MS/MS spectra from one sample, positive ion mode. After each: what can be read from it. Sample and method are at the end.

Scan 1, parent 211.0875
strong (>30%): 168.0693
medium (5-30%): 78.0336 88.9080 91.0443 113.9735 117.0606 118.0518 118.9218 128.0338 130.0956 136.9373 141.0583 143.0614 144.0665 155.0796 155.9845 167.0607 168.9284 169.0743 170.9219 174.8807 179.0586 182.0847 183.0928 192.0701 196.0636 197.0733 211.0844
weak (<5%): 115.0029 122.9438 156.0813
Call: Likely formula C13H10N2O ([M+H]+, ion C13H11N2O+). Observed at 127 s.

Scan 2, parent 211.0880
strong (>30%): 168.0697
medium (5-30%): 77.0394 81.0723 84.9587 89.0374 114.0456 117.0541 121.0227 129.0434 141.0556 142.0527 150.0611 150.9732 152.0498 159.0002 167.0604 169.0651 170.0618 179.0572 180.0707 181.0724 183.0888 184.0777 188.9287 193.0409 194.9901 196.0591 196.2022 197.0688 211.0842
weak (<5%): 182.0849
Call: Likely formula C13H10N2O ([M+H]+, ion C13H11N2O+). Observed at 222 s.

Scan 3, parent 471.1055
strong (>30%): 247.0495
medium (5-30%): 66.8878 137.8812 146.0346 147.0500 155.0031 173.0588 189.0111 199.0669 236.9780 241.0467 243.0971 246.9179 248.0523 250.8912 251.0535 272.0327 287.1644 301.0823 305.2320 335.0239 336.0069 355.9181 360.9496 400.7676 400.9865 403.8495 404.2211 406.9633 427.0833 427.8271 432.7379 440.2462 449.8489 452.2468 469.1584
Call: Tentative composition C26H16N4NaO4+. This ion alone may not settle the call. Observed at 287 s.

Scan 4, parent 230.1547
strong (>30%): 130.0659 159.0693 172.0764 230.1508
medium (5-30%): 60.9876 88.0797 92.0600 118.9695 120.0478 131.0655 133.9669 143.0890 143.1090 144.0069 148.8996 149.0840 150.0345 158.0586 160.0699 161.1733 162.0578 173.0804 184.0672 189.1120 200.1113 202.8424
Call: The ion is C15H20NO+. This scan alone may not settle the call. Observed at 297 s.

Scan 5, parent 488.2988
strong (>30%): 488.2971 [precursor]
medium (5-30%): 412.2836 413.2687 470.2895 [C26H41NNaO5+ loss of H2O] 486.2521
weak (<5%): 131.0905 142.0480 [C4H9NNaO3+] 160.1202 172.1055 175.1095 [C10H16NaO+] 199.1506 202.1579 210.1632 213.1650 [C16H21+] 218.0597 233.1044 [C13H15NO3+•] 244.1734 281.2562 293.2251 295.1172 [C15H19O6+ loss of C11H24NNa] 295.2060 306.2151 320.2495 [C24H32+•] 337.2466 338.2510 [C16H36NO6+ loss of C10H7Na] 394.2314 412.8302 414.2725 414.2788 414.3866 415.2946 430.3152 460.7784 464.2024 471.2869 484.9080
Call: Tentatively glycocholic acid, CC(CCC(=O)NCC(=O)O)C1CCC2C3C(O)CC4CC(O)CCC4(C)C3CC(O)C12C or a related isomer (C26H43NO6, [M+Na]+). Observed at 303 s.

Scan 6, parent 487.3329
strong (>30%): 244.1691 [C16H22NO+]
medium (5-30%): 84.9588 147.1150 173.2052 211.9885 223.0962 225.1107 228.8391 242.1557 244.7952 245.1695 258.0635 265.8683 267.1533 270.0331 274.0558 278.0288 282.9524 285.0930 290.7899 296.8650 300.8339 304.1423 312.0729 314.0882 329.1231 331.2180 [C23H27N2+ loss of C9H16O2] 356.2592 [C23H34NO2+ loss of C9H9N] 362.9044 382.1313 389.0713 397.1742 404.8086 466.9478
weak (<5%): 135.0783 422.0331
Call: Tentative composition C32H43N2O2+. Observed at 326 s.

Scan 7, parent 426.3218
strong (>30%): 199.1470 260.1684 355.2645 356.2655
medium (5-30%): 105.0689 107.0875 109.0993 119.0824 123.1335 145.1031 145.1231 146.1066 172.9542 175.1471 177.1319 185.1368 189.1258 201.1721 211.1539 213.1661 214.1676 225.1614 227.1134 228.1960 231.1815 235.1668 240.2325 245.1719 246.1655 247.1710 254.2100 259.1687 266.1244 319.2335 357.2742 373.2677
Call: [M+NH4]+ of C24H40O5; probably cholic acid, CC(CCC(=O)O)C1CCC2C3C(O)CC4CC(O)CCC4(C)C3CC(O)C12C or a near isomer. Some main peaks are unassigned, so the spectrum may be mixed. Observed at 331 s.

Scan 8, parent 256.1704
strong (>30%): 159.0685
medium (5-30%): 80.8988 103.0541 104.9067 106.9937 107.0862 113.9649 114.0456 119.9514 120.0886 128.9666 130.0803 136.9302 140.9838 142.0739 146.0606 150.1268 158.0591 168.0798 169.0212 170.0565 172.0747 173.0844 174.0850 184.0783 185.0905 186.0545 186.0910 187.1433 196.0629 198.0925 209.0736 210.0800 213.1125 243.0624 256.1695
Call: Tentative composition C17H22NO+. Some main peaks are unassigned, so the spectrum may be mixed. Observed at 345 s.

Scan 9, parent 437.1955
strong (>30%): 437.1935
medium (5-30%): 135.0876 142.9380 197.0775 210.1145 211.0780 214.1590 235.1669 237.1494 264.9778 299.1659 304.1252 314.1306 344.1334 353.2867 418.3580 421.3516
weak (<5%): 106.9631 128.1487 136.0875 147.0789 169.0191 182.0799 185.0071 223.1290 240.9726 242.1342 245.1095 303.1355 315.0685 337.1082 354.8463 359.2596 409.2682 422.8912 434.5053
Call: Tentative composition C24H30NaO6+. This scan alone may not settle the call. Observed at 370 s.

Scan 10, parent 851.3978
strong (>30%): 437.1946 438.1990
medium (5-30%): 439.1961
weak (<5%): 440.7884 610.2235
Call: Tentative composition C48H60NaO12+. This scan alone may not settle the call. Observed at 371 s.

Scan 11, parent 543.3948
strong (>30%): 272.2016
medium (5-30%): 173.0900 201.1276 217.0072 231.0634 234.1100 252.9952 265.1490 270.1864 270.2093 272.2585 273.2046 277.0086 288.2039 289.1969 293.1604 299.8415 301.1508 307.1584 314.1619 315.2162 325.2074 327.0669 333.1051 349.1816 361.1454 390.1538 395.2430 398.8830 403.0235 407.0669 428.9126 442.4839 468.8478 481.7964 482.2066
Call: Tentative composition C36H51N2O2+. This scan alone may not settle the call. Some main peaks are unassigned, so the spectrum may be mixed. Observed at 376 s.

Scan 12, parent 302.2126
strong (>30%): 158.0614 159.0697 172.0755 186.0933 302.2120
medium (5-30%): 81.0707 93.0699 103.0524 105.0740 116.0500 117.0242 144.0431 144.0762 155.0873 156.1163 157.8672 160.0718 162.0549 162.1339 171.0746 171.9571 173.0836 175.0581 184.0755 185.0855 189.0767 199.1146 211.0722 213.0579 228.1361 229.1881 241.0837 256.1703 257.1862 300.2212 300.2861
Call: Likely formula C19H27NO2 ([M+H]+, ion C19H28NO2+). Observed at 401 s.

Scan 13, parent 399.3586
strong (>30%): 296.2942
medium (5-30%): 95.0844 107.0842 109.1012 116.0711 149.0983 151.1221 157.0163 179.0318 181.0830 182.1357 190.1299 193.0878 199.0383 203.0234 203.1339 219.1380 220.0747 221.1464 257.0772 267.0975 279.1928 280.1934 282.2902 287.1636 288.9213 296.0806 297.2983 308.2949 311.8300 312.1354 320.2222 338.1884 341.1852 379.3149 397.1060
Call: Likely formula C23H46N2O3 ([M+H]+, ion C23H47N2O3+). Some main peaks are unassigned, so the spectrum may be mixed. Observed at 404 s.

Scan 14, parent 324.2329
strong (>30%): 159.0667 [C10H9NO+•] 172.0755 [C11H10NO+ loss of C11H20] 173.0847 324.2318 [precursor]
medium (5-30%): 101.0581 105.1104 106.0674 107.0821 129.0749 130.0251 140.9153 146.0575 149.0255 158.0618 160.0719 160.0923 165.1262 [C11H17O+ loss of C11H13N] 174.0823 185.0816 193.1651 196.0724 198.0912 [C13H12NO+ loss of C9H18] 198.1587 199.0979 [C13H13NO+•] 200.1194 [C14H16O+•] 206.1708 208.0359 210.0866 225.1192 238.1201 254.1548 [C17H20NO+ loss of C5H10] 268.1688 [C18H22NO+ loss of C4H8] 273.1248 283.1872 285.0958 307.2348
Call: Tentative composition C22H30NO+. Observed at 411 s.

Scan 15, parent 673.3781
strong (>30%): 315.1051 673.3784 [precursor]
medium (5-30%): 211.1323 [C12H19O3+] 381.2629 382.2637 503.2467 527.3168 [C26H48NaO9+ loss of C6H10O4]
weak (<5%): 85.0303 93.0717 135.1235 153.1278 [C10H17O+] 154.1317 165.0932 170.9964 172.1394 175.1174 190.1494 209.1127 212.1353 229.1427 [C12H21O4+] 316.1119 317.1213 319.2209 333.1139 381.3166 383.2723 384.6843 409.1712 [C17H29O11+] 483.2768 [C22H43O11+ loss of C10H15NaO2] 501.1853 501.2832 [C29H41O7+ loss of C3H17NaO6] 504.2513 505.2474 527.3757 [C26H55O10+ loss of C6H3NaO3] 528.3250 571.0457
Call: Tentatively Rha-Rha-C10-C10, CCCCCCCC(CC(=O)O)OC(=O)CC(CCCCCCC)OC1OC(C)C(O)C(O)C1OC1OC(C)C(O)C(O)C1O or a related isomer (C32H58O13, [M+Na]+). Observed at 418 s.
Candidates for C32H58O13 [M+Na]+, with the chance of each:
Rha-Rha-C10-C10, CCCCCCCC(CC(=O)O)OC(=O)CC(CCCCCCC)OC1OC(C)C(O)C(O)C1OC1OC(C)C(O)C(O)C1O (63%)
CCCCCCCC(CC(=O)O)OC(=O)CC(CCCCCCC)OC1OC(C)C(O)C(OC2OC(C)C(O)C(O)C2O)C1O (6%)
CCCCCCCC(CC(=O)O)OC(=O)CC(CCCCCCC)OC1(OC2OC(C)C(O)C(O)C2O)COC(C)C(O)C1O (5%)
CCCCCC(C)C(CC(=O)O)OC(=O)CC(OC1OC(C)C(O)C(O)C1OC1OC(C)C(O)C(O)C1O)C(C)CCCCC (4%)
other (22%)

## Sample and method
Sample origin: Pseudomonas aeruginosa
MS platform: maXis
Treatment: no bicarbonate (control)
Strain: PAO1
Study: Bicarbonate and Pseudomonas 3D
Tags: 3D Microbial culture
